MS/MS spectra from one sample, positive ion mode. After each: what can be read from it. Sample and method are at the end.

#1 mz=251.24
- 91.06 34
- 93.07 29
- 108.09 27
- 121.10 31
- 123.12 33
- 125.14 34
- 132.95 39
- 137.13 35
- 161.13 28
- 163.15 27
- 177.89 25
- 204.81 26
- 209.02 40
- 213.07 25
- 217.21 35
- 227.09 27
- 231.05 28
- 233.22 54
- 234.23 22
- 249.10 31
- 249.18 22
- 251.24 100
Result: Ion formula probably C17H31O+. Another ion of the same compound would help confirm this. RT 7.6 min.

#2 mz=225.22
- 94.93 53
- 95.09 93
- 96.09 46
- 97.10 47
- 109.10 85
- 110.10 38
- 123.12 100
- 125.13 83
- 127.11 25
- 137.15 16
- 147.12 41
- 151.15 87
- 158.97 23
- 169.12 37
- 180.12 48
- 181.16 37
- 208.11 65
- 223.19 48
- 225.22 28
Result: A weak lead: FOH 15:2, C15H28O, [M+H]+. RT 7.5 min.

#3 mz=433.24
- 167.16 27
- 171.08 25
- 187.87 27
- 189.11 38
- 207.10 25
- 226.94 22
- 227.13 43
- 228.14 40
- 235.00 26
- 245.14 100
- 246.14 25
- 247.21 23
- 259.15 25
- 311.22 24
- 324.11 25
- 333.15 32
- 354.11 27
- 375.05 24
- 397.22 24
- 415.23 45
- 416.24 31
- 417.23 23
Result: Ion formula probably C21H37O9+. RT 4.5 min.

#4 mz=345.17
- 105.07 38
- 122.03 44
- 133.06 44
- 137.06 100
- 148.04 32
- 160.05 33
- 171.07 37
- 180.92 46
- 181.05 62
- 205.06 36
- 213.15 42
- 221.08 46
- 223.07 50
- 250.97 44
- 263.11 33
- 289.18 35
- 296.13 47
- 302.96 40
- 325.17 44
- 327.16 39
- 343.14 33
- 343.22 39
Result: Ion formula probably C20H25O5+. RT 3.1 min.

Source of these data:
Organism or sample type: Homo sapiens
Mass spectrometer: maXis
Preparation in this study: Skin swabs extracted in 50% ethanol, analysed by LC-MS/MS on a Bruker maXis qTOF.
Study design: Skin swab samples were collected from 17 facial spots of one volunteer every day for 10 days to map the skin surface chemistry over time. Beauty products used by the subject were also analysed to relate skin molecules to product exposure.
Run details: material: facial skin swab; time: day 1
Data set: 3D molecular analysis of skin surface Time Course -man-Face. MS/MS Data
